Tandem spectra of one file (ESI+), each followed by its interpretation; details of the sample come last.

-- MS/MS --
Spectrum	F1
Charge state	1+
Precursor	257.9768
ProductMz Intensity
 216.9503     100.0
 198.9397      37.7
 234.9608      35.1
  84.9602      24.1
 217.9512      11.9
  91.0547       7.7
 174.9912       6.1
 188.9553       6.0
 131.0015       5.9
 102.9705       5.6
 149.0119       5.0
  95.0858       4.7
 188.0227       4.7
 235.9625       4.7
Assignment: Likely inorganic or metal-containing ion. tR 4182 s.

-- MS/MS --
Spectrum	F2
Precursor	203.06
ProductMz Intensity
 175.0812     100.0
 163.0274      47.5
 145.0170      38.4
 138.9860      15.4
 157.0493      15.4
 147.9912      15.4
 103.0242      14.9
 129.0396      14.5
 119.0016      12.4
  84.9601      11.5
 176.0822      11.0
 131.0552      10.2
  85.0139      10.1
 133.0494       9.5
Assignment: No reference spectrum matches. No confident formula. tR 4167 s.

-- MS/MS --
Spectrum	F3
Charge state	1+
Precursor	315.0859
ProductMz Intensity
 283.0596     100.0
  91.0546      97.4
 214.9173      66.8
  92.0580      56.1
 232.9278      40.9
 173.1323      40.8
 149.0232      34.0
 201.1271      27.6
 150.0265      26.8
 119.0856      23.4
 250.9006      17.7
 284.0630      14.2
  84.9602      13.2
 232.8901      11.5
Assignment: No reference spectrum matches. No confident formula. Small ions: 119.0856 C9H11+. tR 4188 s.

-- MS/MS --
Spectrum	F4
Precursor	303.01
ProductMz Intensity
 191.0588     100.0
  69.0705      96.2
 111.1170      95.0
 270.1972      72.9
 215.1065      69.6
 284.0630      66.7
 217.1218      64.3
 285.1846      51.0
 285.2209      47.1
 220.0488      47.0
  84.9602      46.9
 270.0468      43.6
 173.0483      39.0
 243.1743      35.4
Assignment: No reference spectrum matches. No confident formula. tR 4175 s.

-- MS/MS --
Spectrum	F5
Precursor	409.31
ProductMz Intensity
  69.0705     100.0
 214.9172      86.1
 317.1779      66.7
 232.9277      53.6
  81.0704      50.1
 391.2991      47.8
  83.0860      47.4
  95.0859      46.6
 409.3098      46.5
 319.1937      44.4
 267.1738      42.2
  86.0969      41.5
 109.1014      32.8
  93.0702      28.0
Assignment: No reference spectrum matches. No confident formula. Small ions: 109.1014 C8H13+, 95.0859 C7H11+, 93.0702 C7H9+. tR 4166 s.

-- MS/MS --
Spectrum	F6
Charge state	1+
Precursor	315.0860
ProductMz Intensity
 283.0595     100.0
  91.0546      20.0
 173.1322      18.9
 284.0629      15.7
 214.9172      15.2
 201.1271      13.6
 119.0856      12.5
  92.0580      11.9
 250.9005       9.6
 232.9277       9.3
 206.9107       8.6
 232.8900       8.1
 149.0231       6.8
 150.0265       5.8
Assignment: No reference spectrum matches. No confident formula. Small ions: 119.0856 C9H11+. tR 4167 s.

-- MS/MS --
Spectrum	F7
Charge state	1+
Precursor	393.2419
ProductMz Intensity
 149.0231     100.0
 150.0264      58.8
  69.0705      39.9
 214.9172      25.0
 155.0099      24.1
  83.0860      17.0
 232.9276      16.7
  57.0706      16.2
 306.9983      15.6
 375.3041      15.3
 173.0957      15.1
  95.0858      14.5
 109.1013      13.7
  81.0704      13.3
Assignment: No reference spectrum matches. No confident formula. Small ions: 109.1013 C8H13+, 95.0858 C7H11+. tR 4187 s.

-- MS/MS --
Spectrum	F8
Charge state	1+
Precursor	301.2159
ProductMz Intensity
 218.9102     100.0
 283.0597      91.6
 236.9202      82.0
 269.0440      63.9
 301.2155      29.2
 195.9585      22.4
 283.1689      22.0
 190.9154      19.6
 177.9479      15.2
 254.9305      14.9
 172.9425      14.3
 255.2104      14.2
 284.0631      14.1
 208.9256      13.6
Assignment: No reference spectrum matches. No confident formula. tR 4172 s.

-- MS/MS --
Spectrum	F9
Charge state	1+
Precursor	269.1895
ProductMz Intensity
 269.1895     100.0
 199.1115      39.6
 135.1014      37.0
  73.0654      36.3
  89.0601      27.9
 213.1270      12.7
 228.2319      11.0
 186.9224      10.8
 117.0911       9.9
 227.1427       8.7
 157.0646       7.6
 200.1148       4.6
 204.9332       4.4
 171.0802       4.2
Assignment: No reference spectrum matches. No confident formula. Small ions: 135.1014 C6H15O3+. tR 4186 s.

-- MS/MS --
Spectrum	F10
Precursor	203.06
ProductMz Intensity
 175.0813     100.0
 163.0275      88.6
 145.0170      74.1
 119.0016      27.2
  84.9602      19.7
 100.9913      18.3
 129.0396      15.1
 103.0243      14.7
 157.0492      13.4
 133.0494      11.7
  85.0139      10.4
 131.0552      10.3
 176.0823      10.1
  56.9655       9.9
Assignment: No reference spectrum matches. No confident formula. tR 4188 s.

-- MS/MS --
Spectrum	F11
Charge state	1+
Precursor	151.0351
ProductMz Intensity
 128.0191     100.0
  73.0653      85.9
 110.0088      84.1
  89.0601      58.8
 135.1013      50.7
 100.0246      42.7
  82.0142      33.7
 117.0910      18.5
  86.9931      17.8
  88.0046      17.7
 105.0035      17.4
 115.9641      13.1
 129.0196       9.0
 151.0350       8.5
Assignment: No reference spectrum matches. No confident formula. tR 4159 s.

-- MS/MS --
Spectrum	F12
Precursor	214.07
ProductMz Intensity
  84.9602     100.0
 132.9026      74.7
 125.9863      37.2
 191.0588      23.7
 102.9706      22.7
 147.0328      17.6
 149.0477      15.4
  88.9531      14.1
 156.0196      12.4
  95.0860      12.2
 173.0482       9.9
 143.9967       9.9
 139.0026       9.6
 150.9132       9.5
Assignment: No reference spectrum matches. No confident formula. tR 4175 s.

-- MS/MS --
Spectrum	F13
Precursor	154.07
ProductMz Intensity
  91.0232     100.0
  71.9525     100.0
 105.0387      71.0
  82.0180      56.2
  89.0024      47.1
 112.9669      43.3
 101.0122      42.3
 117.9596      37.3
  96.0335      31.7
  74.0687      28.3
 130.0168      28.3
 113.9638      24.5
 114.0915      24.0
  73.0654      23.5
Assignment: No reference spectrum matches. No confident formula. tR 4167 s.

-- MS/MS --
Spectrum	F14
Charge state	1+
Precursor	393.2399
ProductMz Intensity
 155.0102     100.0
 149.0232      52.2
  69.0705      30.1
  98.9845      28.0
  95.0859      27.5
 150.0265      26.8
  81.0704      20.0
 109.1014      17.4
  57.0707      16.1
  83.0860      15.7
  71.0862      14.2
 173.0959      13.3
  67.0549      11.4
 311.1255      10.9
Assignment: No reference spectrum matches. No confident formula. Small ions: 109.1014 C8H13+. tR 4156 s.

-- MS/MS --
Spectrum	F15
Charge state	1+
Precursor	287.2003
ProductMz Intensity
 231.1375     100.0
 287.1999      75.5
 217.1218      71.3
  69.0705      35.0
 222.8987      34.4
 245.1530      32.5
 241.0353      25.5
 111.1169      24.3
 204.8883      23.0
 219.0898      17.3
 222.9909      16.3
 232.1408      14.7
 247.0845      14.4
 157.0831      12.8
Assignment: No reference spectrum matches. No confident formula. Small ions: 111.1169 C8H15+. tR 4182 s.

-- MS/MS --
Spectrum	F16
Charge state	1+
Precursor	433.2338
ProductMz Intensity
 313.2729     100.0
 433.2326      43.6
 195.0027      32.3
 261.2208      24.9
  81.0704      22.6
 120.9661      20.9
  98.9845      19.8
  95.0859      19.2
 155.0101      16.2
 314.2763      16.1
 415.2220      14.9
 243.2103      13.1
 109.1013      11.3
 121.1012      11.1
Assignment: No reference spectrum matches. No confident formula. Small ions: 121.1012 C9H13+, 109.1013 C8H13+, 95.0859 C7H11+. tR 4157 s.

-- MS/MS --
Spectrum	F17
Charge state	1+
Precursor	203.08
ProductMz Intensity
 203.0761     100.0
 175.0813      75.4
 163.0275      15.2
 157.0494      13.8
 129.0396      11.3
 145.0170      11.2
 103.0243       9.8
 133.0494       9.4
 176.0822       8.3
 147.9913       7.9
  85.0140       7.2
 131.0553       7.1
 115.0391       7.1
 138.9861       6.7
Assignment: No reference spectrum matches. No confident formula. Small ions: 157.0494 C7H9O4+, 133.0494 C5H9O4+. tR 4161 s.

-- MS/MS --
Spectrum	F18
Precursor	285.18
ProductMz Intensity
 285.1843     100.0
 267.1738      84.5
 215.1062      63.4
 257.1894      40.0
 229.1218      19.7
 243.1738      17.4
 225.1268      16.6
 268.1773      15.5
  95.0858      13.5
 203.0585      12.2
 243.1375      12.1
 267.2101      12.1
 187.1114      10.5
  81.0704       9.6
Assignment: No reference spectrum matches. No confident formula. Small ions: 95.0858 C7H11+. tR 4158 s.

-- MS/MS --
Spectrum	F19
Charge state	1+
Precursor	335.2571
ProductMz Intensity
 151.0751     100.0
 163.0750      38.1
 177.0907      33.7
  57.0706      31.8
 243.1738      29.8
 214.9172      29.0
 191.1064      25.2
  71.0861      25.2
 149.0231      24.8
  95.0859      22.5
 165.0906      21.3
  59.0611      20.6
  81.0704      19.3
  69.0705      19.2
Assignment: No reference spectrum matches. No confident formula. Small ions: 151.0751 C9H11O2+, 95.0859 C7H11+. tR 4172 s.

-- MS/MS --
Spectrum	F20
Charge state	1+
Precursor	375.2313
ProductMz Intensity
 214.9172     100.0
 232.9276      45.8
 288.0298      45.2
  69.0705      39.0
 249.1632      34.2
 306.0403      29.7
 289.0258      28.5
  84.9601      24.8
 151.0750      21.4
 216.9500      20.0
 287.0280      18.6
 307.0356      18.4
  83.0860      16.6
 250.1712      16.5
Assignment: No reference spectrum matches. No confident formula. tR 4188 s.

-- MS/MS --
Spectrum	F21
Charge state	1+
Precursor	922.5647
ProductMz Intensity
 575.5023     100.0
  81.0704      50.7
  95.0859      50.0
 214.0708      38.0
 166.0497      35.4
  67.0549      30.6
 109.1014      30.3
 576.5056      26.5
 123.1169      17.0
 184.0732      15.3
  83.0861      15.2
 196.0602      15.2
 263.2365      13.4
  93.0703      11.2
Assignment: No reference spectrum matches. No confident formula. Small ions: 123.1169 C9H15+, 109.1014 C8H13+. tR 4154 s.

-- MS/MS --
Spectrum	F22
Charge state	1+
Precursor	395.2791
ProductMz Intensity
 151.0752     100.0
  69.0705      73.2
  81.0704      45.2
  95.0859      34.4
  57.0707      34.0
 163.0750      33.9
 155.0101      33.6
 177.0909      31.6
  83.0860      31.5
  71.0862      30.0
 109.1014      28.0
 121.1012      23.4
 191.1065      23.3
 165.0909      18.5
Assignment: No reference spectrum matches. No confident formula. Small ions: 165.0909 C10H13O2+, 151.0752 C9H11O2+, 121.1012 C9H13+, 109.1014 C8H13+. tR 4154 s.

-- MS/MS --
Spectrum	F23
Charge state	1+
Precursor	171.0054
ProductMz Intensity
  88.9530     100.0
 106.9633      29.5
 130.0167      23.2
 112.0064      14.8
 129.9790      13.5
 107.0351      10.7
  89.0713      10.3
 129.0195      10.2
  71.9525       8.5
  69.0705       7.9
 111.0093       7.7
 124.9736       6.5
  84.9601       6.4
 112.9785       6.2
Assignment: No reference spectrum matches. No confident formula. Small ions: 107.0351 C4H3N4+. tR 4181 s.

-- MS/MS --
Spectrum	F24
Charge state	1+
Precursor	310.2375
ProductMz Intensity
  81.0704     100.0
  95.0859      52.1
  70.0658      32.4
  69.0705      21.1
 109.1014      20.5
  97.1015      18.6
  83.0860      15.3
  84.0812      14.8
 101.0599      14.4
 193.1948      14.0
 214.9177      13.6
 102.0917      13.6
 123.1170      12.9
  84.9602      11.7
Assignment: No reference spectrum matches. No confident formula. Small ions: 123.1170 C9H15+, 109.1014 C8H13+, 102.0917 C5H12NO+, 101.0599 C5H9O2+, 97.1015 C7H13+. tR 4171 s.

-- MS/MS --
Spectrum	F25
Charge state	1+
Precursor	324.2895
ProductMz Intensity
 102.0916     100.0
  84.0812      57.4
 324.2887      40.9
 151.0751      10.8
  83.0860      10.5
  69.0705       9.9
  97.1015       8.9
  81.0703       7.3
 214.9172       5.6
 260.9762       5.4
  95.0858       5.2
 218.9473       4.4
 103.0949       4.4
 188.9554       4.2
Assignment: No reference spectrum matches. No confident formula. Small ions: 102.0916 C5H12NO+, 97.1015 C7H13+, 95.0858 C7H11+. tR 4165 s.

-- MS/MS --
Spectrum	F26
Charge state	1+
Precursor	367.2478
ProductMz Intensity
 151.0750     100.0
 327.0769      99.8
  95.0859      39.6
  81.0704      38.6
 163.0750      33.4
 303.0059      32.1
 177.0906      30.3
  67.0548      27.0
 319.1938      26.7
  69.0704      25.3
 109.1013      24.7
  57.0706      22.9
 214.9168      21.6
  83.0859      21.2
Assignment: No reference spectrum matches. No confident formula. Small ions: 109.1013 C8H13+, 95.0859 C7H11+. tR 4166 s.

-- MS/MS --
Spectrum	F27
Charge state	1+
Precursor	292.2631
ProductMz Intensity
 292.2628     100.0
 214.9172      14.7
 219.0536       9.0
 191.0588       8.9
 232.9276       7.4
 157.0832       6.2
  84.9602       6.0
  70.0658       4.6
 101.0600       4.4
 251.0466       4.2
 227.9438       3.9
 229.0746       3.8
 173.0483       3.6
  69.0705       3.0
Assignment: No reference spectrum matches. No confident formula. tR 4189 s.

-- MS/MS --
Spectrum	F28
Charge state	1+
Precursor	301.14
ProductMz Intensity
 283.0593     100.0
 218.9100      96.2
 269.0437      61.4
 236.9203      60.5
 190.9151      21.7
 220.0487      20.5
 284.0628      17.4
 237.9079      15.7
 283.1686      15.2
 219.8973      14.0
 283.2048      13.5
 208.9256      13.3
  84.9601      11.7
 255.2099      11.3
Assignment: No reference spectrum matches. No confident formula. tR 4189 s.

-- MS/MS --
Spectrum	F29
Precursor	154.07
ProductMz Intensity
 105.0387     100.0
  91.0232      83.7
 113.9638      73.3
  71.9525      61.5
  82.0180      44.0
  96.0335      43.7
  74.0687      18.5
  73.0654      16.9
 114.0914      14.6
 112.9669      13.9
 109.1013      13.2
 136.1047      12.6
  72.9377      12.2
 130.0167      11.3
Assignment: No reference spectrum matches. No confident formula. tR 4189 s.

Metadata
Organism: Aspergillus wentii
MS platform: Q Exactive
Title: FAC-MS A terreus
